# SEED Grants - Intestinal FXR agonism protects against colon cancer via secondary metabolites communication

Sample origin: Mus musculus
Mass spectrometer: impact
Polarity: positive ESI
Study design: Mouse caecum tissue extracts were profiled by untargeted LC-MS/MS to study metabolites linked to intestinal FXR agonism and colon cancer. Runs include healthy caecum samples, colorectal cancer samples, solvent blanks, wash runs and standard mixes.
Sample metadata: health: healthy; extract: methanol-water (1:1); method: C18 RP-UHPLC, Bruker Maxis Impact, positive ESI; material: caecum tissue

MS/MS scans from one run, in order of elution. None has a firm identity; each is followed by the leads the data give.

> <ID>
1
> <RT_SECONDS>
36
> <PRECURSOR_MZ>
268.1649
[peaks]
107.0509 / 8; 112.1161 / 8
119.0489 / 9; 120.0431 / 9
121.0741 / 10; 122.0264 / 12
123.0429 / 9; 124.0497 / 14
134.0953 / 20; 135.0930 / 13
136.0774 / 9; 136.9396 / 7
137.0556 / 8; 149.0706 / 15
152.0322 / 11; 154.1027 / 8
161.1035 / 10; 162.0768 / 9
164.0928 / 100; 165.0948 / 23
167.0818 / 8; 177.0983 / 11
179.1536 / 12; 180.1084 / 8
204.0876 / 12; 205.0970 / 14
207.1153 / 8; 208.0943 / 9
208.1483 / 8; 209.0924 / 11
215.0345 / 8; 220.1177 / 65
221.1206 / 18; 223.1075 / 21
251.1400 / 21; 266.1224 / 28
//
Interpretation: Mass differences fit C2H7N to 223.1075, C3H9N to 209.0924. Low-mass fragments fit 167.0818 C8H11N2O2+.

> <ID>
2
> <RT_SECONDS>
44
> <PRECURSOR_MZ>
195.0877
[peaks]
91.0549 / 6; 93.0384 / 9
95.0241 / 5 C4H3N2O+; 95.0461 / 10
96.0456 / 6; 104.0157 / 4
104.0582 / 3; 106.0281 / 8 C6H4NO+
107.0488 / 6; 108.0211 / 100 C6H4O2+•
108.0626 / 4; 109.0250 / 5
110.0228 / 5 C5H4NO2+; 110.0455 / 4
111.0435 / 12 C6H7O2+; 120.0938 / 4
123.0467 / 3; 125.0717 / 3
128.0361 / 5; 131.0090 / 4
135.0424 / 9; 136.0402 / 44 C7H6NO2+
137.0460 / 10; 137.0863 / 4
138.0439 / 6; 150.1053 / 4
151.0494 / 3; 153.0671 / 42
154.0702 / 7; 160.0835 / 3
178.0623 / 45; 179.0644 / 4
195.0902 / 9
//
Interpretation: Best ion formula, uncertain: C8H11N4O2+. Estimated probability 0.62.

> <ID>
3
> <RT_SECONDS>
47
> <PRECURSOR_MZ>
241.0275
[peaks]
82.0635 / 7; 95.9916 / 19
96.0144 / 6; 104.0502 / 5 C7H6N+
107.0563 / 6; 122.0079 / 16
130.0671 / 6; 133.0557 / 5
138.0627 / 6; 142.0149 / 5
146.0949 / 5; 149.0172 / 33 C7H5N2S+
150.0190 / 7; 151.0323 / 6 C7H7N2S+
152.0166 / 5 C7H6NOS+; 152.0341 / 5 C7H6NO3+
166.1193 / 5; 167.0268 / 16 C7H7N2OS+
168.0125 / 7; 169.0181 / 7
176.0700 / 7; 176.1072 / 9
182.0754 / 5; 195.0201 / 43
196.0235 / 17; 198.9216 / 5
205.1008 / 6; 213.0325 / 100 C8H9N2O3S+
215.0318 / 5; 216.0293 / 5
222.0931 / 5; 222.9687 / 5
224.0236 / 8; 225.0221 / 6
226.0390 / 8; 241.0291 / 32 C9H9N2O4S+ (precursor)
//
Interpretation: C9H9N2O4S+; most likely C9H8N2O4S as [M+H]+. No structure assigned. Estimated probability 0.75.

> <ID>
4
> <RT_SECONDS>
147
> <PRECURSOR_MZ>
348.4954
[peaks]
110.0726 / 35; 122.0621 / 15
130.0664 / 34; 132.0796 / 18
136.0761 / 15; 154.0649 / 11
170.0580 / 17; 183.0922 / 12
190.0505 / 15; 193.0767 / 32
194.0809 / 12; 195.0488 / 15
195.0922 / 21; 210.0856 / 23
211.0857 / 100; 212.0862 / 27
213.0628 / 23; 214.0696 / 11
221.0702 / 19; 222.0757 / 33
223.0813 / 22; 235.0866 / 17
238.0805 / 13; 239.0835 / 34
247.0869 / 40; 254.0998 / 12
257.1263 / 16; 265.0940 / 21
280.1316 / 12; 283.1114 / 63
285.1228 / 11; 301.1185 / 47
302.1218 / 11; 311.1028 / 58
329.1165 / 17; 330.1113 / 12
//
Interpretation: Low-mass fragments fit 136.0761 C8H10NO+.

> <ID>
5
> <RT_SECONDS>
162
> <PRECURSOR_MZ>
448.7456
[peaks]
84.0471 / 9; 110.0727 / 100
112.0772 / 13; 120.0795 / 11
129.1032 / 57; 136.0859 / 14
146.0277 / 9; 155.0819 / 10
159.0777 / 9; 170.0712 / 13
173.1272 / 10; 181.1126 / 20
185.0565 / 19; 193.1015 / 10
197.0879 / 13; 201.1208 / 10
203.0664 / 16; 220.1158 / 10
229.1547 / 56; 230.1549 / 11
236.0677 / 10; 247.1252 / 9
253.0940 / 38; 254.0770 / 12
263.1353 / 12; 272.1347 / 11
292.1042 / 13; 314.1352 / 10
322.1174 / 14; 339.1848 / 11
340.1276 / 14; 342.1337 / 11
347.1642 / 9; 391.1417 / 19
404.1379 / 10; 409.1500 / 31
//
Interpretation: Low-mass fragments fit 170.0712 C10H8N3+, 155.0819 C7H11N2O2+.

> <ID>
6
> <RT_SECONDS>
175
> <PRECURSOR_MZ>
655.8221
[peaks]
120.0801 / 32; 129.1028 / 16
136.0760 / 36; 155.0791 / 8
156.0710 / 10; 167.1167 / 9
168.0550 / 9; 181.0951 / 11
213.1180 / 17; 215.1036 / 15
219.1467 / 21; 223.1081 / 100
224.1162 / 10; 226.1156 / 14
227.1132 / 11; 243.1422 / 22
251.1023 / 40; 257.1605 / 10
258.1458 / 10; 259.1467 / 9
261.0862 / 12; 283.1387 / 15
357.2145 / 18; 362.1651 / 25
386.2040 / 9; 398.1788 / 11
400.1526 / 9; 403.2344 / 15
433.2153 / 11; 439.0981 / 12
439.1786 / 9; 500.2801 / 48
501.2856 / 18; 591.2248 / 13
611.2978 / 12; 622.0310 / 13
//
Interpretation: Low-mass fragments fit 136.0760 C8H10NO+, 129.1028 C6H13N2O+. Possible markers: 136.0760 (tyrosine immonium).

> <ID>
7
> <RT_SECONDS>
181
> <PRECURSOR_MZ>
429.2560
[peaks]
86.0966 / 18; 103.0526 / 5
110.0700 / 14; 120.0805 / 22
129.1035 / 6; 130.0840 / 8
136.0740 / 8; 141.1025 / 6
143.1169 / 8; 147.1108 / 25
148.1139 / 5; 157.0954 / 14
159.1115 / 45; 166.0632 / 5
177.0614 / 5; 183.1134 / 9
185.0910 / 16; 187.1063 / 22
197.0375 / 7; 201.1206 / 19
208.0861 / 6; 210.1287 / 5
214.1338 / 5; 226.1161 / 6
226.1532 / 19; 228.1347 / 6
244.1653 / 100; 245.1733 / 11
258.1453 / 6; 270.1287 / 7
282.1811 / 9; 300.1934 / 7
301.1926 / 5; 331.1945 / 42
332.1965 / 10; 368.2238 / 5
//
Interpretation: Low-mass fragments fit 141.1025 C7H13N2O+, 120.0805 C8H10N+, 86.0966 C5H12N+. Possible markers: 120.0805 (phenylalanine immonium), 86.0966 (leucine or isoleucine immonium).

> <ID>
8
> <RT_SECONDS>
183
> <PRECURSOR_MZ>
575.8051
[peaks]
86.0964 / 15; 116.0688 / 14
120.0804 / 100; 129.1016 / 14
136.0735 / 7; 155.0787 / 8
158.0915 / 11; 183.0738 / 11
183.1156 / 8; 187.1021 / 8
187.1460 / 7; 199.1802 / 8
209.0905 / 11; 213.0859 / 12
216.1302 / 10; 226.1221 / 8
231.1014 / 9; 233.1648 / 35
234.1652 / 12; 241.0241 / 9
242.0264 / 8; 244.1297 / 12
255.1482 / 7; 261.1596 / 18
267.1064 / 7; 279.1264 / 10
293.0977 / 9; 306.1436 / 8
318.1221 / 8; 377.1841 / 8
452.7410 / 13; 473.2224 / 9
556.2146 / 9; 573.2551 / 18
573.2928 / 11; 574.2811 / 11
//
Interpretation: Low-mass fragments fit 120.0804 C8H10N+, 86.0964 C5H12N+. Possible markers: 120.0804 (phenylalanine immonium), 86.0964 (leucine or isoleucine immonium).

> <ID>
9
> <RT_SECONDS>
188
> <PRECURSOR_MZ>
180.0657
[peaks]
92.0308 / 4; 92.0491 / 22 C6H6N+
108.0468 / 3; 110.0600 / 7 C6H8NO+
118.0703 / 5; 120.0448 / 100 C7H6NO+
121.0396 / 4; 137.0538 / 4
142.0142 / 3; 144.0456 / 16
144.0682 / 3
//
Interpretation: C9H10NO3+; most likely C9H9NO3 as [M+H]+. No structure assigned. Estimated probability 0.71.
Ranked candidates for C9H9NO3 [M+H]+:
0.22 N-Acetylanthranilic acid, CC(=O)Nc1ccccc1C(=O)O
0.08 Methyl N-formylanthranilate, COC(=O)c1ccccc1NC=O
0.70 something else

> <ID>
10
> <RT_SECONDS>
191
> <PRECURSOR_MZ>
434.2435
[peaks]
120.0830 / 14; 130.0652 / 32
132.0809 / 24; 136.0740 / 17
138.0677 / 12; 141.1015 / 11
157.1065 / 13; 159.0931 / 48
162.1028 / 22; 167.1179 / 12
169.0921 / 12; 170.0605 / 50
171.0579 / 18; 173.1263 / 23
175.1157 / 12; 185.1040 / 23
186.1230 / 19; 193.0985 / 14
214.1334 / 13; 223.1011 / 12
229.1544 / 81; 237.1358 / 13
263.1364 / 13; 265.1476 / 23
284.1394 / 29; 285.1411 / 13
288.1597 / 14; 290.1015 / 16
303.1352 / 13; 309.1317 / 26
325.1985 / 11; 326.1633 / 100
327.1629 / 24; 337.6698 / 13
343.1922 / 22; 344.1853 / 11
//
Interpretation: Low-mass fragments fit 167.1179 C9H15N2O+, 162.1028 C9H12N3+, 132.0809 C9H10N+, 130.0652 C9H8N+. Possible markers: 130.0652 (indole methylene).

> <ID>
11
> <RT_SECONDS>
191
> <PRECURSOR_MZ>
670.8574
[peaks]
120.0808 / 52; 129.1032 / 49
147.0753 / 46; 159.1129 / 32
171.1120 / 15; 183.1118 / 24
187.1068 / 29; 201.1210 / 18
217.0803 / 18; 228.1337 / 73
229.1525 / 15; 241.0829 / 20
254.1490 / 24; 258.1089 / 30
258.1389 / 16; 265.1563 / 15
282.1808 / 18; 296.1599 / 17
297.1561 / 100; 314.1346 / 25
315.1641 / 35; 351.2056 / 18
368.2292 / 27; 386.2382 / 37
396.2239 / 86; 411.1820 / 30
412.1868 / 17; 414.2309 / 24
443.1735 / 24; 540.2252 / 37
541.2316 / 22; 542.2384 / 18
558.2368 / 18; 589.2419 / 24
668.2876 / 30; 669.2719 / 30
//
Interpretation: Low-mass fragments fit 159.1129 C7H15N2O2+, 120.0808 C8H10N+. Possible markers: 120.0808 (phenylalanine immonium).

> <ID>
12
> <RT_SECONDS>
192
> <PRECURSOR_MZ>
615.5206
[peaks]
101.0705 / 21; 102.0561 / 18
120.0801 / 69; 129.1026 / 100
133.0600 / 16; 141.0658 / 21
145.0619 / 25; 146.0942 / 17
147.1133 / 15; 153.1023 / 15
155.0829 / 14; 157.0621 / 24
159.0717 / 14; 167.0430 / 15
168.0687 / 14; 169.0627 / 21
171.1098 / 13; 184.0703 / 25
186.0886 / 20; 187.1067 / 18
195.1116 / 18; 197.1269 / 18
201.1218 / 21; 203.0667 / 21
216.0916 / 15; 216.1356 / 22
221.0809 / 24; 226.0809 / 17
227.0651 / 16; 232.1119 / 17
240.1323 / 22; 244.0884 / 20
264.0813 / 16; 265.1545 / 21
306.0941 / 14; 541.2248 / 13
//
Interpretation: Low-mass fragments fit 153.1023 C8H13N2O+, 147.1133 C6H15N2O2+, 141.0658 C6H9N2O2+, 129.1026 C6H13N2O+, 101.0705 C4H9N2O+.

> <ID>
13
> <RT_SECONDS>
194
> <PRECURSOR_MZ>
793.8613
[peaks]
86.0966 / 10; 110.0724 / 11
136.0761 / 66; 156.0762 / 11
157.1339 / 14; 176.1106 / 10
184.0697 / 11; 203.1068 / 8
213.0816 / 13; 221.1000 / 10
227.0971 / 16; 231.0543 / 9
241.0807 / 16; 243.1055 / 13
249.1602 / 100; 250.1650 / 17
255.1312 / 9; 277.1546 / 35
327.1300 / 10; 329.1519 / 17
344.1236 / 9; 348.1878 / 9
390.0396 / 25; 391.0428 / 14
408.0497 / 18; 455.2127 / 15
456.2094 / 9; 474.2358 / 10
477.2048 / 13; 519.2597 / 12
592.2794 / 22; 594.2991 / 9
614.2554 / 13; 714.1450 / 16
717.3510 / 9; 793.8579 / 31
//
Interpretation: Low-mass fragments fit 157.1339 C8H17N2O+, 156.0762 C6H10N3O2+, 136.0761 C8H10NO+, 86.0966 C5H12N+. Possible markers: 136.0761 (tyrosine immonium).

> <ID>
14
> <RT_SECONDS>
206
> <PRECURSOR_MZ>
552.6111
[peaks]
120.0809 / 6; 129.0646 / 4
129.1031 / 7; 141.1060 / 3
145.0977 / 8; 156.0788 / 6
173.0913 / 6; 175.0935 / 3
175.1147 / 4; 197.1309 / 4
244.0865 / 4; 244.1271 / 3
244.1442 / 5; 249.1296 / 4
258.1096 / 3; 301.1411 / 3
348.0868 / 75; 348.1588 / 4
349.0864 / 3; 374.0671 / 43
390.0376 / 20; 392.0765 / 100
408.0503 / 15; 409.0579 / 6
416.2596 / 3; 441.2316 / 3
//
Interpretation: Low-mass fragments fit 145.0977 C6H13N2O2+, 120.0809 C8H10N+.

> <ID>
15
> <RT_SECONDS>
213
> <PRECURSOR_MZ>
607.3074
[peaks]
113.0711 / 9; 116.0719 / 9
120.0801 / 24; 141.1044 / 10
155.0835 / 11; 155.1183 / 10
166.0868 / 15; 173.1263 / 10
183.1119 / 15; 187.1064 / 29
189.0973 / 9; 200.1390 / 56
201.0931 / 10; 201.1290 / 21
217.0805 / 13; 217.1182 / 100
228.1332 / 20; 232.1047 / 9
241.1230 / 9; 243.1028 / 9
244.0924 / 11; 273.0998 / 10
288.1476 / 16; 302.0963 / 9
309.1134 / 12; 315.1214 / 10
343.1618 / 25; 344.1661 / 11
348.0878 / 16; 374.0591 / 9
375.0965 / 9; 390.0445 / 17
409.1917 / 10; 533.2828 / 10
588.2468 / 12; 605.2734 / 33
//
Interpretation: Low-mass fragments fit 166.0868 C9H12NO2+, 155.1183 C8H15N2O+, 113.0711 C5H9N2O+.
